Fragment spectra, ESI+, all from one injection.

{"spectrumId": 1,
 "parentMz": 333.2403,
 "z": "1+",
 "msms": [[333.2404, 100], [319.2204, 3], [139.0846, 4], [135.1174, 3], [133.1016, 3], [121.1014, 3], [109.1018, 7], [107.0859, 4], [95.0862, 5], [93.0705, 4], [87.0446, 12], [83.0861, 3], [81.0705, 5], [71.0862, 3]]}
Ion formula probably C19H34NaO3+. This ion alone may not settle the call. Estimated probability 0.84. RT 789 s.
Peak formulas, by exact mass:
  m/z 71.0862 C5H11+
  m/z 81.0705 C6H9+
  m/z 83.0861 C6H11+
  m/z 87.0446 C4H7O2+
  m/z 93.0705 C7H9+
  m/z 95.0862 C7H11+
  m/z 107.0859 C8H11+
  m/z 109.1018 C8H13+
  m/z 121.1014 C9H13+
  m/z 133.1016 C10H13+
  m/z 135.1174 C10H15+
  m/z 333.2404 C19H34NaO3+ (precursor)

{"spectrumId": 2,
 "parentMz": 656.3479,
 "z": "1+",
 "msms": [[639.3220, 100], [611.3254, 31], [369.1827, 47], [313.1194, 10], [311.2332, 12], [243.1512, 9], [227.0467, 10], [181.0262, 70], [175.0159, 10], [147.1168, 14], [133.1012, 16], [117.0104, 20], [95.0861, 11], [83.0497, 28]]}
Mass differences fit NH3 to 639.3220. Small ions: 147.1168 C11H15+, 133.1012 C10H13+, 95.0861 C7H11+, 83.0497 C5H7O+. RT 791 s.

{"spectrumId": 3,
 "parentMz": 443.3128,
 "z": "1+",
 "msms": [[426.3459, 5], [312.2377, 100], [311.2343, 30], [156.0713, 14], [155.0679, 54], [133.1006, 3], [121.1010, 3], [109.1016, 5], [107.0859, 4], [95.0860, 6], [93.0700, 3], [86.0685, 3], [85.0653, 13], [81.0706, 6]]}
Small ions: 109.1016 C8H13+, 95.0860 C7H11+, 85.0653 C5H9O+. RT 794 s.

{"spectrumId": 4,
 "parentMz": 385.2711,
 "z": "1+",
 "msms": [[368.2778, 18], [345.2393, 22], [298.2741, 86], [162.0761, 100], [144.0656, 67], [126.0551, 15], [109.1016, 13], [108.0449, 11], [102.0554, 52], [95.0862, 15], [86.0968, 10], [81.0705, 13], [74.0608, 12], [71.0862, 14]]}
Small ions: 162.0761 C6H12NO4+, 144.0656 C6H10NO3+, 126.0551 C6H8NO2+, 109.1016 C8H13+, 108.0449 C6H6NO+, 102.0554 C4H8NO2+, 95.0862 C7H11+, 86.0968 C5H12N+, 81.0705 C6H9+. RT 797 s.

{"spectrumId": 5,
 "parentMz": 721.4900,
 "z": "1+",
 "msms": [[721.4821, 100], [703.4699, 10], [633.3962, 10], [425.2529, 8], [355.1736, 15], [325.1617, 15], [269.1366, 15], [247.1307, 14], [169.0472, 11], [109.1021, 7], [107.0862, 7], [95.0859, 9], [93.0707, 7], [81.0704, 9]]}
Small ions: 95.0859 C7H11+, 81.0704 C6H9+. RT 800 s.

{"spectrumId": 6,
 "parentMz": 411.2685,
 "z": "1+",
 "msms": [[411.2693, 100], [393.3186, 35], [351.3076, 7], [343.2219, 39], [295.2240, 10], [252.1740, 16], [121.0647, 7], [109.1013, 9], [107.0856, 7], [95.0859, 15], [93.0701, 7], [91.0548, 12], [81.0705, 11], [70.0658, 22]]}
Small ions: 121.0647 C8H9O+, 109.1013 C8H13+, 107.0856 C8H11+, 95.0859 C7H11+, 93.0701 C7H9+, 91.0548 C7H7+. RT 800 s.

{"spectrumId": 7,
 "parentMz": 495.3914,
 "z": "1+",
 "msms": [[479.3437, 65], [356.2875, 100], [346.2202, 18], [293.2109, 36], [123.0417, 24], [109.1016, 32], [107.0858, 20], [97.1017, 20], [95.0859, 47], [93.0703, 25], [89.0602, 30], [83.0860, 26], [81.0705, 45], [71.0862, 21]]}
Small ions: 109.1016 C8H13+, 107.0858 C8H11+, 97.1017 C7H13+, 95.0859 C7H11+, 93.0703 C7H9+, 89.0602 C4H9O2+, 83.0860 C6H11+, 81.0705 C6H9+. RT 801 s.

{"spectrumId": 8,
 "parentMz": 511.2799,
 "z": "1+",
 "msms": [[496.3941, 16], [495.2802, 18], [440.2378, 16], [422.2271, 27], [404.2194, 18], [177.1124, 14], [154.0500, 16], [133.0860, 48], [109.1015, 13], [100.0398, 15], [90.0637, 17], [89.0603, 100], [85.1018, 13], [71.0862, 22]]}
Ion C29H39N2O6+, likely [M+H]+ of C29H38N2O6; structure open. This scan alone may not settle the call. Estimated probability 0.86. RT 801 s.
Peak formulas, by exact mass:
  m/z 71.0862 C5H11+
  m/z 85.1018 C6H13+
  m/z 100.0398 C4H6NO2+
  m/z 109.1015 C8H13+
  m/z 154.0500 C7H8NO3+
  m/z 404.2194 C23H32O6+•

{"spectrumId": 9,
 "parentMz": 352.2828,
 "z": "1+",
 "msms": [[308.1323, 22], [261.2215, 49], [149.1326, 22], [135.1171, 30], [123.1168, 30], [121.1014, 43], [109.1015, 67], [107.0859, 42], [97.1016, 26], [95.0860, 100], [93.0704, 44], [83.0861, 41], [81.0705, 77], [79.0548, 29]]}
The ion is C21H38NO3+. Estimated probability 0.98. RT 802 s.
Peak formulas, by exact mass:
  m/z 79.0548 C6H7+
  m/z 81.0705 C6H9+
  m/z 83.0861 C6H11+
  m/z 93.0704 C7H9+
  m/z 95.0860 C7H11+
  m/z 97.1016 C7H13+
  m/z 107.0859 C8H11+
  m/z 109.1015 C8H13+
  m/z 121.1014 C9H13+
  m/z 123.1168 C9H15+
  m/z 135.1171 C10H15+
  m/z 149.1326 C11H17+
  m/z 261.2215 C18H29O+ (loss of C3H9NO2)

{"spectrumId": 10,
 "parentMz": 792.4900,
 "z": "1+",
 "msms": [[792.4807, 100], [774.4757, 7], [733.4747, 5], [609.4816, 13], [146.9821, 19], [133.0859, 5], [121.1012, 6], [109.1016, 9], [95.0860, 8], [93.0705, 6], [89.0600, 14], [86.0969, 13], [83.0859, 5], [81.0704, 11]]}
Small ions: 133.0859 C6H13O3+, 121.1012 C9H13+, 109.1016 C8H13+, 95.0860 C7H11+, 93.0705 C7H9+, 89.0600 C4H9O2+, 86.0969 C5H12N+, 83.0859 C6H11+, 81.0704 C6H9+. RT 808 s.

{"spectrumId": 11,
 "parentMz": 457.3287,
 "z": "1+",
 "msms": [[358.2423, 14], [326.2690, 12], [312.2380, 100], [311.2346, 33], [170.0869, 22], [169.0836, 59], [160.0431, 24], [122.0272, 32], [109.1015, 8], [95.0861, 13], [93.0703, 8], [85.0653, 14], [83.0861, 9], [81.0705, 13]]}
Small ions: 109.1015 C8H13+, 95.0861 C7H11+, 93.0703 C7H9+, 85.0653 C5H9O+, 83.0861 C6H11+, 81.0705 C6H9+. RT 810 s.

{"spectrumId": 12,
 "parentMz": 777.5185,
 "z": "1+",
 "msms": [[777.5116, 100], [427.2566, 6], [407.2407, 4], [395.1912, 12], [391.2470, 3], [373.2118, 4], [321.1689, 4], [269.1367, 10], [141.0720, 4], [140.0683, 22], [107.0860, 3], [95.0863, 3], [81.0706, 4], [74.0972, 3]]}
Small ions: 107.0860 C8H11+. RT 811 s.

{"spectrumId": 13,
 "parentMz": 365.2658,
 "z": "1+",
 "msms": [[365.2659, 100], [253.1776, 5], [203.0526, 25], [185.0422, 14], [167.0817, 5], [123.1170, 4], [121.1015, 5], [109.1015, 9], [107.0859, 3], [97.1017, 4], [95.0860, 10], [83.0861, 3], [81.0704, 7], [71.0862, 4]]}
Ion formula probably C20H38NaO4+. This ion alone may not settle the call. Estimated probability 0.75. RT 812 s.
Peak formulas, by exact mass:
  m/z 71.0862 C5H11+
  m/z 81.0704 C6H9+
  m/z 83.0861 C6H11+
  m/z 95.0860 C7H11+
  m/z 97.1017 C7H13+
  m/z 107.0859 C8H11+
  m/z 109.1015 C8H13+
  m/z 121.1015 C9H13+
  m/z 123.1170 C9H15+
  m/z 253.1776 C13H26NaO3+
  m/z 365.2659 C20H38NaO4+ (precursor)

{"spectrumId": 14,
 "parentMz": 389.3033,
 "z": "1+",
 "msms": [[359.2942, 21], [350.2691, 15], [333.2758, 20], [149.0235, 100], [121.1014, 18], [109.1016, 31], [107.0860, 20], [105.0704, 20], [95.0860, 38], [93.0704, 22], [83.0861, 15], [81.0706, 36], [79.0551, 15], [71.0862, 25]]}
Mass differences fit CH2O to 359.2942. Small ions: 121.1014 C9H13+, 109.1016 C8H13+, 107.0860 C8H11+, 105.0704 C8H9+, 95.0860 C7H11+, 93.0704 C7H9+, 83.0861 C6H11+. RT 818 s.

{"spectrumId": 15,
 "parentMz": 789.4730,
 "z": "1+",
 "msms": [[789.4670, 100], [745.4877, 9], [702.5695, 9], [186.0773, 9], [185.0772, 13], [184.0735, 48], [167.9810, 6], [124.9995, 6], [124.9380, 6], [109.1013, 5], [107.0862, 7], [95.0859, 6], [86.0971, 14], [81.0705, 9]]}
Small ions: 109.1013 C8H13+, 95.0859 C7H11+, 81.0705 C6H9+. RT 819 s.

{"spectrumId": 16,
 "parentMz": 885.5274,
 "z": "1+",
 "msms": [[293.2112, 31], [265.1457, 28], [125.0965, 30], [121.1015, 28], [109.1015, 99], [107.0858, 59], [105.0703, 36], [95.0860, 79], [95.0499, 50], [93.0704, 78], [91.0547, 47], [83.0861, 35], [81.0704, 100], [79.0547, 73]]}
Small ions: 125.0965 C8H13O+, 121.1015 C9H13+, 109.1015 C8H13+, 107.0858 C8H11+, 105.0703 C8H9+, 95.0860 C7H11+, 93.0704 C7H9+, 91.0547 C7H7+, 83.0861 C6H11+, 81.0704 C6H9+, 79.0547 C6H7+. RT 820 s.

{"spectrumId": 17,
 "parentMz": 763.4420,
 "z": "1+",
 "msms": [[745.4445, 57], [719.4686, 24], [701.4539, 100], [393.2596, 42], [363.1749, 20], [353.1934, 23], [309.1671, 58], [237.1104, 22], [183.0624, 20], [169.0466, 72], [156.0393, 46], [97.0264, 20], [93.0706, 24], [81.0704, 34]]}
Small ions: 81.0704 C6H9+. RT 822 s.

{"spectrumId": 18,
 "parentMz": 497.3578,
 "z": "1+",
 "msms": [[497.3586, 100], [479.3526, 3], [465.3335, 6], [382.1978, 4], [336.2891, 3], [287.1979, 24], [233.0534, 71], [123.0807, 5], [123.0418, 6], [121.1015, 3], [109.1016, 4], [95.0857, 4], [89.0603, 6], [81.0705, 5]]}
Small ions: 123.0807 C8H11O+, 109.1016 C8H13+, 95.0857 C7H11+, 89.0603 C4H9O2+, 81.0705 C6H9+. RT 823 s.

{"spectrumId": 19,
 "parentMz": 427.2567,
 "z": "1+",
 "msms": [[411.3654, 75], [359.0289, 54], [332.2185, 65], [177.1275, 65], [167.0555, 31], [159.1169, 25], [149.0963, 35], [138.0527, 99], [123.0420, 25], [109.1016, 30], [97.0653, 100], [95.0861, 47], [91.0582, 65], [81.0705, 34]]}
Small ions: 159.1169 C12H15+, 149.0963 C10H13O+, 109.1016 C8H13+, 97.0653 C6H9O+, 95.0861 C7H11+. RT 828 s.

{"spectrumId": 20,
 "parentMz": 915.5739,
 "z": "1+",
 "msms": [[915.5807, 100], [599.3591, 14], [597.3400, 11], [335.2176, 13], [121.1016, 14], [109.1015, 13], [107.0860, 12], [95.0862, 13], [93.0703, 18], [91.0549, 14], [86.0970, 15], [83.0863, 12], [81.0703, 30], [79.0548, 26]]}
Small ions: 121.1016 C9H13+, 109.1015 C8H13+, 107.0860 C8H11+, 93.0703 C7H9+, 86.0970 C5H12N+, 81.0703 C6H9+, 79.0548 C6H7+. RT 828 s.

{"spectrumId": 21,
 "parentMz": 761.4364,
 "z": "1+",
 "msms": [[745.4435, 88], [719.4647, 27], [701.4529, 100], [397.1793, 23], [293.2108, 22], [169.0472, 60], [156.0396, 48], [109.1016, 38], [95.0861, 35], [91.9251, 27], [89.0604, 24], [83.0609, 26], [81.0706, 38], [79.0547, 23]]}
Small ions: 109.1016 C8H13+, 95.0861 C7H11+, 83.0609 C4H7N2+, 79.0547 C6H7+. RT 832 s.

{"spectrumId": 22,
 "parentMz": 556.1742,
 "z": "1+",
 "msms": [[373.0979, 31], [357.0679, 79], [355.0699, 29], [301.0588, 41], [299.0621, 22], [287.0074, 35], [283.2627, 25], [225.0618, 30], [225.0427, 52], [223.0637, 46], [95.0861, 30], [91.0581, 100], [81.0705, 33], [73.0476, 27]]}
Small ions: 95.0861 C7H11+. RT 833 s.

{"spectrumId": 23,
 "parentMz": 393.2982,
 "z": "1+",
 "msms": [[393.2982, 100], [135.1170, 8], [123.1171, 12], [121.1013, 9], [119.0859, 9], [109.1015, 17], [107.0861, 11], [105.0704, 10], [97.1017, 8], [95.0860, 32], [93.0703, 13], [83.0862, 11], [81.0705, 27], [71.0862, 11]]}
Small ions: 135.1170 C10H15+, 123.1171 C9H15+, 121.1013 C9H13+, 119.0859 C9H11+, 109.1015 C8H13+, 107.0861 C8H11+, 105.0704 C8H9+, 97.1017 C7H13+, 95.0860 C7H11+, 93.0703 C7H9+, 81.0705 C6H9+. RT 834 s.

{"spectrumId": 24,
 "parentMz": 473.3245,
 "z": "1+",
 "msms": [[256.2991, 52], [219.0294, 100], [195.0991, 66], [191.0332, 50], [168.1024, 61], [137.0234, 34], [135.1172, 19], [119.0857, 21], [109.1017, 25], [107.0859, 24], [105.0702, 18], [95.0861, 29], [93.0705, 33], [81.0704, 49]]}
Small ions: 168.1024 C9H14NO2+, 135.1172 C10H15+, 119.0857 C9H11+, 109.1017 C8H13+, 107.0859 C8H11+, 105.0702 C8H9+, 95.0861 C7H11+, 93.0705 C7H9+, 81.0704 C6H9+. RT 835 s.

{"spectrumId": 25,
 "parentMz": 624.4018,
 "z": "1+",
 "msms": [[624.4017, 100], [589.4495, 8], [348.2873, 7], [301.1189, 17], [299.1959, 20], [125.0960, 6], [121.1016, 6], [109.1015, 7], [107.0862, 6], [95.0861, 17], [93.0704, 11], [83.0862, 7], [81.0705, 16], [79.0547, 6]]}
Small ions: 125.0960 C8H13O+, 121.1016 C9H13+, 109.1015 C8H13+, 107.0862 C8H11+, 95.0861 C7H11+, 93.0704 C7H9+, 81.0705 C6H9+, 79.0547 C6H7+. RT 836 s.

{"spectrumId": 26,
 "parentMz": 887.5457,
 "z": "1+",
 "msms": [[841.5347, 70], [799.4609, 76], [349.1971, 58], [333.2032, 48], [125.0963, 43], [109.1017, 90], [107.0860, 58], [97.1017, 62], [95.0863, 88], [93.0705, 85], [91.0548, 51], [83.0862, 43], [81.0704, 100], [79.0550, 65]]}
Small ions: 125.0963 C8H13O+, 109.1017 C8H13+, 107.0860 C8H11+, 97.1017 C7H13+, 93.0705 C7H9+, 91.0548 C7H7+, 83.0862 C6H11+, 81.0704 C6H9+. RT 836 s.

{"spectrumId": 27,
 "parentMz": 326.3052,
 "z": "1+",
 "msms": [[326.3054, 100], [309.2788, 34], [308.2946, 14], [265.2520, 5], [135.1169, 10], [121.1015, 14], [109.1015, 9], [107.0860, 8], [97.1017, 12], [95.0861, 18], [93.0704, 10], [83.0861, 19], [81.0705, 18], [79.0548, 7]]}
Tentatively the lipid NAE 18:1 (C20H39NO2, [M+H]+). Estimated probability 0.53. RT 839 s.
Peak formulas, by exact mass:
  m/z 79.0548 C6H7+
  m/z 81.0705 C6H9+
  m/z 83.0861 C6H11+
  m/z 93.0704 C7H9+
  m/z 95.0861 C7H11+
  m/z 97.1017 C7H13+
  m/z 107.0860 C8H11+
  m/z 109.1015 C8H13+
  m/z 121.1015 C9H13+
  m/z 135.1169 C10H15+
  m/z 308.2946 C20H38NO+ (loss of H2O)
  m/z 309.2788 C20H37O2+ (loss of NH3)
  m/z 326.3054 C20H40NO2+ (precursor)

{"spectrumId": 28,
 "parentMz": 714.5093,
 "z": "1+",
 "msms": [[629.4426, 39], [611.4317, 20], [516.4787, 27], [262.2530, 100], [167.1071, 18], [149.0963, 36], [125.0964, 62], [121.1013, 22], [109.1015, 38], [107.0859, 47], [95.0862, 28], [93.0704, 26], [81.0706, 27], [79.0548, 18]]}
Small ions: 167.1071 C10H15O2+, 149.0963 C10H13O+, 125.0964 C8H13O+, 121.1013 C9H13+, 109.1015 C8H13+, 107.0859 C8H11+, 95.0862 C7H11+, 93.0704 C7H9+, 79.0548 C6H7+. Formula candidates: C46H68NO5+, score 0.40. RT 839 s.

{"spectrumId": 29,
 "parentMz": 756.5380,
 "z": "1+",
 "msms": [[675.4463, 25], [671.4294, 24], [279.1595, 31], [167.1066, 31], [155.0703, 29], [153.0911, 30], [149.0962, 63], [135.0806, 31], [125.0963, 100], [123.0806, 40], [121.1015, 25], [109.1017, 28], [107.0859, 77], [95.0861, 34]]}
Small ions: 155.0703 C8H11O3+, 149.0962 C10H13O+, 135.0806 C9H11O+, 125.0963 C8H13O+, 123.0806 C8H11O+, 121.1015 C9H13+, 109.1017 C8H13+, 107.0859 C8H11+, 95.0861 C7H11+. Formula candidates: C38H79NO11P+, score 0.27. RT 840 s.

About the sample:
Organism: Streptomyces clavuligerus
Instrument: Q Exactive
Sample: genotype: nocE overexpression; extract: methanol
Project: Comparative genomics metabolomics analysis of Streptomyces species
Keywords: Clavulanic acid, Streptomyces, Microbial metabolomics
